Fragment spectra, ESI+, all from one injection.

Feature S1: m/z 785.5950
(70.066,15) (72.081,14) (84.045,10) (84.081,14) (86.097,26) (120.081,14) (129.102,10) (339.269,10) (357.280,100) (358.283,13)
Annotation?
Fragments with one fitting formula: 120.081 C8H10N+, 86.097 C5H12N+, 84.081 C5H10N+, 84.045 C4H6NO+, 72.081 C4H10N+, 70.066 C4H8N+. Eluted at 5.7 min.

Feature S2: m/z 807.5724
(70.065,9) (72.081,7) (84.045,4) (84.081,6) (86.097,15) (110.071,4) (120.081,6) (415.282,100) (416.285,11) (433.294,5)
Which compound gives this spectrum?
Fragments with one fitting formula: 120.081 C8H10N+, 86.097 C5H12N+, 84.081 C5H10N+, 72.081 C4H10N+, 70.065 C4H8N+. Eluted at 5.7 min.

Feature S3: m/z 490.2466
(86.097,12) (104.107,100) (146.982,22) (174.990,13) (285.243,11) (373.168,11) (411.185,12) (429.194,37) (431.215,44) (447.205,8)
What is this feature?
Fragments with one fitting formula: 104.107 C5H14NO+, 86.097 C5H12N+. Eluted at 5.7 min.

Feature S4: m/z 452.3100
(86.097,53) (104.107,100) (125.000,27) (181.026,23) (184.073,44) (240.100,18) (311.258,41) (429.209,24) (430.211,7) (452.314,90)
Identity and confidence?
Fragments with one fitting formula: 104.107 C5H14NO+, 86.097 C5H12N+. Eluted at 5.8 min.

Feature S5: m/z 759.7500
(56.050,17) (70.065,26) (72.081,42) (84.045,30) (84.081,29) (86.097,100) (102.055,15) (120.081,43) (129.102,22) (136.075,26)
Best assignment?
Fragments with one fitting formula: 120.081 C8H10N+, 102.055 C4H8NO2+, 86.097 C5H12N+, 84.081 C5H10N+, 84.045 C4H6NO+, 72.081 C4H10N+, 70.065 C4H8N+, 56.050 C3H6N+. Eluted at 5.8 min.

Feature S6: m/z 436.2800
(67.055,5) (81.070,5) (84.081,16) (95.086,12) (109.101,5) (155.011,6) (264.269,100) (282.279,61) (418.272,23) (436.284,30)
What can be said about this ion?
Tentatively the lipid LPE O-16:2 (C21H42NO6P, [M+H]+). Eluted at 5.9 min.
Peak formulas, by exact mass: 436.284 C21H43NO6P+ (precursor); 418.272 C21H41NO5P+ loss of H2O; 282.279 C18H36NO+; 264.269 C18H34N+; 155.011 C3H8O5P+; 109.101 C8H13+; 95.086 C7H11+; 84.081 C5H10N+; 81.070 C6H9+; 67.055 C5H7+

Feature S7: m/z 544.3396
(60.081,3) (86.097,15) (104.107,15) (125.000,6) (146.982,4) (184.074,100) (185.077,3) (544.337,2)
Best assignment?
Tentatively the lipid LPC 20:4 (C28H50NO7P, [M+H]+). Eluted at 5.9 min.
Peak formulas, by exact mass: 544.337 C28H51NO7P+ (precursor); 184.074 C5H15NO4P+; 125.000 C2H6O4P+; 104.107 C5H14NO+; 86.097 C5H12N+

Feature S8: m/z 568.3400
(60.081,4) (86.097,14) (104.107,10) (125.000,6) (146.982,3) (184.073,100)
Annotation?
Likely the lipid LPC 22:6 (C30H50NO7P, [M+H]+). Eluted at 5.9 min.
Peak formulas, by exact mass: 184.073 C5H15NO4P+; 125.000 C2H6O4P+; 104.107 C5H14NO+; 86.097 C5H12N+

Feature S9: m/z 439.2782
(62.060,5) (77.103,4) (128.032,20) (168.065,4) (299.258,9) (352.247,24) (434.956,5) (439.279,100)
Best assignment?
C21H40N2NaO6+; most likely C21H40N2O6 as [M+Na]+. No structure assigned. Eluted at 6.0 min.
Peak formulas, by exact mass: 439.279 C21H40N2NaO6+ (precursor); 299.258 C18H35O3+; 128.032 C3H7NNaO3+; 62.060 C2H8NO+

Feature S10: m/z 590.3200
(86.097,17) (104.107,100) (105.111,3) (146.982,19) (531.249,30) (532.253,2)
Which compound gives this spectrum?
Tentatively the lipid LPC 22:6 (C30H50NO7P, [M+Na]+). Eluted at 6.0 min.
Peak formulas, by exact mass: 531.249 C27H41NaO7P+ loss of C3H9N; 146.982 C2H5NaO4P+; 104.107 C5H14NO+; 86.097 C5H12N+

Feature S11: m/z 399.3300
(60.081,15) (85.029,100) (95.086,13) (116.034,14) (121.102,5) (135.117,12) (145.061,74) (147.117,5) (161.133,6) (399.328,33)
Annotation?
The ion is C23H44NO4+. What was isolated is the M+1 isotope of that ion. Eluted at 6.0 min.

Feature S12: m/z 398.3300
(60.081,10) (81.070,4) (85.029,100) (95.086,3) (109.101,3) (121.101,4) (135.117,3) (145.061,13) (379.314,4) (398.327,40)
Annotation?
Fragments with one fitting formula: 145.061 C5H9N2O3+, 85.029 C4H5O2+, 60.081 C3H10N+. Eluted at 6.1 min.

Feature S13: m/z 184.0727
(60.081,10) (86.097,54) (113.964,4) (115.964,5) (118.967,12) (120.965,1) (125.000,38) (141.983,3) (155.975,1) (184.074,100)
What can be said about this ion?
The ion is C5H15NO4P+. This scan alone may not settle the call. Eluted at 6.1 min.
Peak formulas, by exact mass: 184.074 C5H15NO4P+ (precursor); 125.000 C2H6O4P+ loss of C3H9N; 86.097 C5H12N+ loss of H3PO4; 60.081 C3H10N+

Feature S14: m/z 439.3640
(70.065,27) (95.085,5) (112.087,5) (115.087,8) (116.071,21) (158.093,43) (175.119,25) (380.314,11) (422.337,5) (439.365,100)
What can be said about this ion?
Tentatively the lipid FA 18:1 amide of arginine (C24H46N4O3, [M+H]+). Eluted at 6.1 min.
Peak formulas, by exact mass: 439.365 C24H47N4O3+ (precursor); 422.337 C24H44N3O3+ loss of NH3; 380.314 C21H40N4O2+•; 175.119 C6H15N4O2+; 158.093 C6H12N3O2+; 116.071 C5H10NO2+; 115.087 C5H11N2O+; 112.087 C5H10N3+; 95.085 C7H11+; 70.065 C4H8N+

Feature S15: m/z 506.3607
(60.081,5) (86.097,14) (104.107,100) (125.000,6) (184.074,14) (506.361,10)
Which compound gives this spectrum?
Likely the lipid LPC O-18:2 (C26H52NO6P, [M+H]+). Eluted at 6.1 min.
Peak formulas, by exact mass: 506.361 C26H53NO6P+ (precursor); 184.074 C5H15NO4P+; 125.000 C2H6O4P+; 104.107 C5H14NO+; 86.097 C5H12N+; 60.081 C3H10N+

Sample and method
Species: Mus musculus
Mass spectrometer: Q Exactive
Sample: material: caecum; method: reverse phase C18, positive ESI, Q Exactive; extract: methanol-water (1:1)
Data set: ABX 3D Mouse Plates 1-16
Repository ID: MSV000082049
